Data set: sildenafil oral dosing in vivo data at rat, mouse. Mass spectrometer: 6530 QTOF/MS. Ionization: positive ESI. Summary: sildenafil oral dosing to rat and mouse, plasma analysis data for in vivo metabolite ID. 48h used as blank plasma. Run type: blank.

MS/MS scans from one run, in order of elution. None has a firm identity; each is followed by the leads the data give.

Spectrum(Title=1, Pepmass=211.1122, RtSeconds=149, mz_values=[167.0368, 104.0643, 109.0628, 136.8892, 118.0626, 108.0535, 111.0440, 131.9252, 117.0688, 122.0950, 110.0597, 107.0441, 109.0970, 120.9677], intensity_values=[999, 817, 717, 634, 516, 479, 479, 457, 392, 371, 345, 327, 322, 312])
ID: No confident match or formula.

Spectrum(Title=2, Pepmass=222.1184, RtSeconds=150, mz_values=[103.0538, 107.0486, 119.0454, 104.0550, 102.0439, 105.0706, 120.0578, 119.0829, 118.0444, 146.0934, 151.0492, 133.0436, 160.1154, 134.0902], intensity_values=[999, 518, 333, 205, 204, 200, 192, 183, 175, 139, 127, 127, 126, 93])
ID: Not annotated.

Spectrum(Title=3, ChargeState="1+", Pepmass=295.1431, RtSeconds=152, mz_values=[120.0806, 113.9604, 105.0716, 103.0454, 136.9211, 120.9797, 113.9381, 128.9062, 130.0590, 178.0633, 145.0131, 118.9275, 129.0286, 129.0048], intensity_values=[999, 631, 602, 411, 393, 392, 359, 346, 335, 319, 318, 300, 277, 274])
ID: Small ions: 120.0806 C8H10N+.

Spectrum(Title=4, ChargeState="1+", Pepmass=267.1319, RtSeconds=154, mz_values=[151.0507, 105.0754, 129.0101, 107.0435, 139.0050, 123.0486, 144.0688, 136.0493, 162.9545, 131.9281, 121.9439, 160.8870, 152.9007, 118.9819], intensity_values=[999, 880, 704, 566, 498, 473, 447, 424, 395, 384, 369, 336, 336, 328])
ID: No annotation.

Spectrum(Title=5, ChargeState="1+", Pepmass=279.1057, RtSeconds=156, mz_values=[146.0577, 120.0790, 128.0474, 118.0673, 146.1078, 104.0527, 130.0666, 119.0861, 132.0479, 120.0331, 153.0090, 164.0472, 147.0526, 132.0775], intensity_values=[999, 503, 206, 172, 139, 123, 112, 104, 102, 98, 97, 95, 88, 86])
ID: Unknown.

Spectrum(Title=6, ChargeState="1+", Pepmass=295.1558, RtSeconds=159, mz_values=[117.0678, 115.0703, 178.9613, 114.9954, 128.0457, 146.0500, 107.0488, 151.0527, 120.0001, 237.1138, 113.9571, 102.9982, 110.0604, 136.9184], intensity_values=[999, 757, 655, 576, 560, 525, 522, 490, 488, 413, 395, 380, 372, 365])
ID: Small ions: 110.0604 C6H8NO+, 107.0488 C7H7O+.

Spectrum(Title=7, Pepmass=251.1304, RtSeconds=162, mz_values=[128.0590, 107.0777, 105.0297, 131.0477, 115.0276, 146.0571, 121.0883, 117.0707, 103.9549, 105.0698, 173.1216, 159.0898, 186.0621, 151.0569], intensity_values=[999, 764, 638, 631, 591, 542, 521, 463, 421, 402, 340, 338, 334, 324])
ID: Small ions: 105.0698 C8H9+.

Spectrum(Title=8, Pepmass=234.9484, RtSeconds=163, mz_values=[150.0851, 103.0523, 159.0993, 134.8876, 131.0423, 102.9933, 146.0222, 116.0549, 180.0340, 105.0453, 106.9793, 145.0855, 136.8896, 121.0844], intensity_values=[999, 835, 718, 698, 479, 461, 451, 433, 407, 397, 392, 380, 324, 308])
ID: Not annotated.

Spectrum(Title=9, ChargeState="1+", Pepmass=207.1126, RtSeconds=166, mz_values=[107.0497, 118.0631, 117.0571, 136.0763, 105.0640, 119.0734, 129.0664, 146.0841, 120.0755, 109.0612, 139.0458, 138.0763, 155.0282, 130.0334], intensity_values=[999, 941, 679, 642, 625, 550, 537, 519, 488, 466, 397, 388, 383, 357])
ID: Ion C11H15N2O2+, likely [M+H]+ of C11H14N2O2; structure open. Much of the strong signal is not assigned to this ion.

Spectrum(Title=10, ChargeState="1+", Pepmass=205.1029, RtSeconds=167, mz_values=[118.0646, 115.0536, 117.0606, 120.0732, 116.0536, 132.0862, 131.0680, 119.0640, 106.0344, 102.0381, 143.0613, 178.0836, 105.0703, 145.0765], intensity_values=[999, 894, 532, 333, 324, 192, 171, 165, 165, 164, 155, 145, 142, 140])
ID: No annotation.

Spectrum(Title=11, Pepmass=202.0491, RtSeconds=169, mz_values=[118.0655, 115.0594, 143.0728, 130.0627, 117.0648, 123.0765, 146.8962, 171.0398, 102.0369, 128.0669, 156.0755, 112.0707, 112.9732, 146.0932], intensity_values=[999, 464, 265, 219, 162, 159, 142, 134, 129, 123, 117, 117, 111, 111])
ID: Small ions: 118.0655 C8H8N+.

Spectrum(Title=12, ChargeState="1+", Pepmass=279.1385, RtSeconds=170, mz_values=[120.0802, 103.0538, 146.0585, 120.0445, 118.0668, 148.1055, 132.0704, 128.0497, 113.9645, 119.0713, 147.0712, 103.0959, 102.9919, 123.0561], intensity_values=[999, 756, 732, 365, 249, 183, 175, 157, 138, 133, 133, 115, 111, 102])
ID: Small ions: 128.0497 C9H6N+, 120.0802 C8H10N+, 103.0538 C8H7+.

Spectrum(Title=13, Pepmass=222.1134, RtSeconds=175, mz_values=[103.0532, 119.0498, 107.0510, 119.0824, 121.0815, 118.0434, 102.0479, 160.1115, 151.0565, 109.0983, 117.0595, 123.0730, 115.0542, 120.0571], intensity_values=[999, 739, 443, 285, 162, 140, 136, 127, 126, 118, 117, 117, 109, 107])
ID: Small ions: 160.1115 C11H14N+, 115.0542 C9H7+.

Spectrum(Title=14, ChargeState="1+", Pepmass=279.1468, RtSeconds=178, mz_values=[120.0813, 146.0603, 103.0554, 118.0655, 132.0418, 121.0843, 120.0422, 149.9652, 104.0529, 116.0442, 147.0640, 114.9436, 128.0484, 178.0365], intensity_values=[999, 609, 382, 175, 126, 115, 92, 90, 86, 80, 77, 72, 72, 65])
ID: Small ions: 120.0813 C8H10N+, 118.0655 C8H8N+.

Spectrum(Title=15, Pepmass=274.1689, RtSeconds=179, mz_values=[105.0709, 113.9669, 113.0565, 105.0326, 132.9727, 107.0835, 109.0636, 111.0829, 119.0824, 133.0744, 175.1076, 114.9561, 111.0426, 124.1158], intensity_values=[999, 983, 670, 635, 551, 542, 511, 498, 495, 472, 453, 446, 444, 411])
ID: Unknown.

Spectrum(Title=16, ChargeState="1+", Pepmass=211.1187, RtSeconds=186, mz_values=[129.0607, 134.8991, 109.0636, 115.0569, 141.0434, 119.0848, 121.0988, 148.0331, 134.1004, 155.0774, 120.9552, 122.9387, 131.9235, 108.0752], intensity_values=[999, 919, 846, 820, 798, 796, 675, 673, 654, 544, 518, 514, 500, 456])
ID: No annotation.

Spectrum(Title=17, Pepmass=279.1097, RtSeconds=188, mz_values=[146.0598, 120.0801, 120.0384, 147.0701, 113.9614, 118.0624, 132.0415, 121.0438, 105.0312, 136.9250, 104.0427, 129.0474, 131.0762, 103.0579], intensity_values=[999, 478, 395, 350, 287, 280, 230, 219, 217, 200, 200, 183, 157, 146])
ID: Tentative composition C12H15N4O4+. A better scan would help confirm this. Much of the strong signal is not assigned to this ion.

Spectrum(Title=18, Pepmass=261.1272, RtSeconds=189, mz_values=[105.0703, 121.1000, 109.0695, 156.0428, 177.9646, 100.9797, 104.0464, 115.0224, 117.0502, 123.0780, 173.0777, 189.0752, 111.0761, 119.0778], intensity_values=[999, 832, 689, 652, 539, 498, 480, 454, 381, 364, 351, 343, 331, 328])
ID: Small ions: 105.0703 C8H9+.

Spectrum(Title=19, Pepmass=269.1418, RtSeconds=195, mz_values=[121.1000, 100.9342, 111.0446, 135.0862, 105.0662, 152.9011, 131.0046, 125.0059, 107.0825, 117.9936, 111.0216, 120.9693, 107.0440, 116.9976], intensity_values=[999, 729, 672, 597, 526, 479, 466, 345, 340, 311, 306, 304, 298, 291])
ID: No confident match or formula.

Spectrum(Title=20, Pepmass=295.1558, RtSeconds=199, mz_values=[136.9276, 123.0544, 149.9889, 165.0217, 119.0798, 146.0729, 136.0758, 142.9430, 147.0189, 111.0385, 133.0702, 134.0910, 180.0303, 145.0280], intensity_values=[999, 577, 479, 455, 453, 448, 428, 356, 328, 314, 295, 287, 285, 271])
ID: Small ions: 136.0758 C8H10NO+.

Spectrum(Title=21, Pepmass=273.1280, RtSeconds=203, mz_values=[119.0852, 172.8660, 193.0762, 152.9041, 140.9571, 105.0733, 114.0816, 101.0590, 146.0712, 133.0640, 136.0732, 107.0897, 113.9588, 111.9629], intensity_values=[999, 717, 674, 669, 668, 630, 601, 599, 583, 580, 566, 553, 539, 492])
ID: Small ions: 119.0852 C9H11+.

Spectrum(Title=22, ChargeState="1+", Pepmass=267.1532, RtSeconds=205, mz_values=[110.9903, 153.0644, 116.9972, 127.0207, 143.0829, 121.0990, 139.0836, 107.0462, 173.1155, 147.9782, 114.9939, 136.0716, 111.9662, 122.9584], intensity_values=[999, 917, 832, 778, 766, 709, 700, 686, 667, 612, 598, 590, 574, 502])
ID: No annotation.

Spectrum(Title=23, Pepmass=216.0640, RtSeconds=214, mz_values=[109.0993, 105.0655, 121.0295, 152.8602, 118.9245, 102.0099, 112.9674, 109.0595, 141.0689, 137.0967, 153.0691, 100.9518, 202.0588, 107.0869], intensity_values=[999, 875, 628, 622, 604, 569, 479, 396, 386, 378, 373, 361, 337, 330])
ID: Small ions: 105.0655 C3H9N2O2+.

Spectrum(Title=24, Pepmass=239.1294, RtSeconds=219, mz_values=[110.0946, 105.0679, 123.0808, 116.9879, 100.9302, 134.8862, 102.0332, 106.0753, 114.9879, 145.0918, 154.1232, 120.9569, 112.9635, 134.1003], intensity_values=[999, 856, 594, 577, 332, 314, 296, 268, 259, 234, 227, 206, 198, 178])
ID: Small ions: 102.0332 C7H4N+.

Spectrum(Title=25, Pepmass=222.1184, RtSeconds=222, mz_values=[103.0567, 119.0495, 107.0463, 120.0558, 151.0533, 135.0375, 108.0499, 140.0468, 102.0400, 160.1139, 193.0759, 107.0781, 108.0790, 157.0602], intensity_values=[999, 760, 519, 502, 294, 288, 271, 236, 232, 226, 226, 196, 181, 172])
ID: No annotation.

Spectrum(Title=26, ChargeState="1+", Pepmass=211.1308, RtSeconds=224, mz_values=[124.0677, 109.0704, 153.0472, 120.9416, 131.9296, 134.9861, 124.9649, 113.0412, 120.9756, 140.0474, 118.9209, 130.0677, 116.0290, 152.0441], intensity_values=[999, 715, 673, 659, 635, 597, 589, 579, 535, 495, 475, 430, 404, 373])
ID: Tentative composition C10H20NaO3+. A better scan would help confirm this. Much of the strong signal is not assigned to this ion.

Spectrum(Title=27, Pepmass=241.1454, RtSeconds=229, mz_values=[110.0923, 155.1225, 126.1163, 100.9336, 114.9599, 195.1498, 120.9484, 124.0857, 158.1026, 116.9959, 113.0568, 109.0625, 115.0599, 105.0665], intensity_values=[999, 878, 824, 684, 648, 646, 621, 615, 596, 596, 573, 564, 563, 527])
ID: Not annotated.

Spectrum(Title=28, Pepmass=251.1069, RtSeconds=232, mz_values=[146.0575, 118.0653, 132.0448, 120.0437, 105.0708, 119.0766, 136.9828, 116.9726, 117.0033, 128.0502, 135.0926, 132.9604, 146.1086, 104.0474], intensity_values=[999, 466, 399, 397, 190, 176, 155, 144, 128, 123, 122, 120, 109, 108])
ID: Small ions: 118.0653 C8H8N+.

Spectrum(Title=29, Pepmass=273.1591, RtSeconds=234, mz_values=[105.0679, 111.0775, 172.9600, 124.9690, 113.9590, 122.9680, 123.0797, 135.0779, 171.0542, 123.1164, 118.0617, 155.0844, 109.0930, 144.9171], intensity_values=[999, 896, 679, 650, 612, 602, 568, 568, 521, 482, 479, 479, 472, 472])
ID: Small ions: 123.1164 C9H15+.
